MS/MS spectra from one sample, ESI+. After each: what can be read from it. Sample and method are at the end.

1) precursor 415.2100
(79.055 12) = C6H7+
(105.070 33) = C8H9+
(107.086 12) = C8H11+
(119.086 9) = C9H11+
(121.065 8) = C8H9O+
(133.065 12) = C9H9O+
(151.075 13) = C9H11O2+
(379.126 11)
(397.201 11) = C24H29O5+ (loss of H2O)
(415.210 100) = precursor
-> Best ion formula, uncertain: C24H31O6+. Confidence 0.87. RT 8.4 min.
Candidates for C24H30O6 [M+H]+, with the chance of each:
  21% Eplerenone, COC(=O)C1CC2=CC(=O)CCC2(C)C23OC2CC2(C)C(CCC24CCC(=O)O4)C13
  79% not listed

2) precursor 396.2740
(91.055 100) = C7H7+
(93.071 80) = C7H9+
(105.070 70) = C8H9+
(117.070 79) = C9H9+
(119.086 91) = C9H11+
(129.070 55) = C10H9+
(131.086 100) = C10H11+
(143.086 65) = C11H11+
(145.101 69) = C11H13+
(169.101 81) = C13H13+
-> Ion C22H38NO5+, likely [M+NH4]+ of C22H34O5; structure open. Confidence 0.90. RT 8.5 min.

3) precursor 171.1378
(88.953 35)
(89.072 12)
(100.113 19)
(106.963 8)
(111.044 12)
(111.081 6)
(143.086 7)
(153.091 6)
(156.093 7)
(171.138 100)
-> Ion C10H19O2+, likely [M+H]+ of C10H18O2; structure open. RT 8.5 min.

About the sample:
Source given for the study: environmental samples
Mass spectrometer: Q Exactive
Material: seawater dissolved organic matter
Extract: PPL solid-phase extraction
Method: positive mode
Project: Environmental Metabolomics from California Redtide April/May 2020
